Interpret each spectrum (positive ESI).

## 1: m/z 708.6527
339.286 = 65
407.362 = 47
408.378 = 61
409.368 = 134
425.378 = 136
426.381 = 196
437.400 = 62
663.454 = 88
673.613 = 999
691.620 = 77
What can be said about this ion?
Tentative composition C44H86NO5+. Elutes at 9.2 min.
Peaks:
- 691.620: C44H83O5+ (loss of NH3)
- 673.613: C44H81O4+ (loss of H2O + NH3)
- 437.400: C28H53O3+
- 409.368: C26H49O3+

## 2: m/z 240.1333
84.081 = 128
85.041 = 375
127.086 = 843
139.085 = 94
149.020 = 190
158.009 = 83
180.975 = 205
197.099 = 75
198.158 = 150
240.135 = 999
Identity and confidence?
Fragments with one fitting formula: 84.081 C5H10N+. Elutes at 9.2 min.

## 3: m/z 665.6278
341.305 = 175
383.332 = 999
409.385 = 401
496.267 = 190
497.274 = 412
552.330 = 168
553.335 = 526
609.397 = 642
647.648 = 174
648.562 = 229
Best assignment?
Unknown. Elutes at 9.3 min.

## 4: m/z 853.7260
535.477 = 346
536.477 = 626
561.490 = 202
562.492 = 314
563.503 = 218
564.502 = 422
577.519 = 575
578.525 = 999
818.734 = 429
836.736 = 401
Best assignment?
Tentative composition C53H98NaO6+. Elutes at 9.3 min.
Peaks:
- 561.490: C36H65O4+

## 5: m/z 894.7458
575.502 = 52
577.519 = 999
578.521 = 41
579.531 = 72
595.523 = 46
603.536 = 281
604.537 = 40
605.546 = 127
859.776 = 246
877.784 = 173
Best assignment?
Tentative composition C57H98NO6+. Elutes at 9.6 min.

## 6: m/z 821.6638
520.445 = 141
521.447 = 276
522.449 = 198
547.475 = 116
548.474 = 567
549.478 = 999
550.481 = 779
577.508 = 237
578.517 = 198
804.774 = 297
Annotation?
Tentative composition C51H90NaO6+. Elutes at 9.8 min.

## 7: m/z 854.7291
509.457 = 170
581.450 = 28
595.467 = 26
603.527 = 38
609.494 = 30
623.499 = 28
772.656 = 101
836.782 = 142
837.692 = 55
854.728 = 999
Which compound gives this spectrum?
Tentative composition C54H96NO6+. Elutes at 9.9 min.
Peaks:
- 854.728: C54H96NO6+ (precursor)
- 837.692: C54H93O6+ (loss of NH3)
- 609.494: C36H67NO6+•
- 509.457: C32H61O4+

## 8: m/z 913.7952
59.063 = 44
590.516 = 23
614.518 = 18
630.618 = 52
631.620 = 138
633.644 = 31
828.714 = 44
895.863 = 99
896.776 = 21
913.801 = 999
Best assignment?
Tentative composition C57H105N2O6+. Another ion of the same compound would help confirm this. Elutes at 10.3 min.
Peaks:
- 913.801: C57H105N2O6+ (precursor)
- 631.620: C46H79+
- 630.618: C42H80NO2+
- 590.516: C37H68NO4+

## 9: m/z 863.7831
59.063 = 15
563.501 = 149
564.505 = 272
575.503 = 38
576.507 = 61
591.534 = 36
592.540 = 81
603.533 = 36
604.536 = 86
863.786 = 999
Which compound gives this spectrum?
Ion formula C53H103N2O6+; adduct and structure open. Another ion of the same compound would help confirm this. Elutes at 10.4 min.
Peaks:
- 863.786: C53H103N2O6+ (precursor)
- 575.503: C37H67O4+

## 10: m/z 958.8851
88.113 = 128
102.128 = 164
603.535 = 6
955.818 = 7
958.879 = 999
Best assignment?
Tentative composition C61H116NO6+. A better scan would help confirm this. Elutes at 10.5 min.

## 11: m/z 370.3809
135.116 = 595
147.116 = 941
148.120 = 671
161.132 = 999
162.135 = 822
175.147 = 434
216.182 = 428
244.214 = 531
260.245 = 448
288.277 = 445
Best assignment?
Fragments with one fitting formula: 161.132 C12H17+, 147.116 C11H15+, 135.116 C10H15+. Elutes at 10.9 min.

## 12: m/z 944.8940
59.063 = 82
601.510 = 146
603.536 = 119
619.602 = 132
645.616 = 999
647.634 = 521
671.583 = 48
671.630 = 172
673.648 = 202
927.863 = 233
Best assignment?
Tentative composition C61H118NO5+. Elutes at 11.5 min.
Peaks:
- 673.648: C45H85O3+
- 647.634: C43H83O3+
- 645.616: C43H81O3+
- 619.602: C41H79O3+
- 603.536: C39H71O4+

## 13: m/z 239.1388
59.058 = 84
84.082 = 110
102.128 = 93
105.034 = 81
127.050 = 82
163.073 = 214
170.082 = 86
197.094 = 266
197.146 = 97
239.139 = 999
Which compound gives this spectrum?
Tentative composition C12H19N2O3+. The call may need more than this one scan. Elutes at 11.7 min.

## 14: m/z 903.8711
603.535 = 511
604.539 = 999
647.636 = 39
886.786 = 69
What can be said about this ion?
Tentative composition C59H115O5+. Another ion of the same compound would help confirm this. Elutes at 11.8 min.

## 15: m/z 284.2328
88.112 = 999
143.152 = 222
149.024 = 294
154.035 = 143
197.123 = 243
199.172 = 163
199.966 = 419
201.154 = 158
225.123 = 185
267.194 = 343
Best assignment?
Fragments with one fitting formula: 88.112 C5H14N+. Elutes at 11.9 min.

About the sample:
Organism: Homo sapiens
Treatment: BSA-oleate
Dose: 200 µM oleate for 24 h
Genotype: PNPLA3 wild type overexpression
Material: HuH-7_Lok liver cell line cells
Medium: delipidated serum DMEM
Strain: HuH-7_Lok
Title: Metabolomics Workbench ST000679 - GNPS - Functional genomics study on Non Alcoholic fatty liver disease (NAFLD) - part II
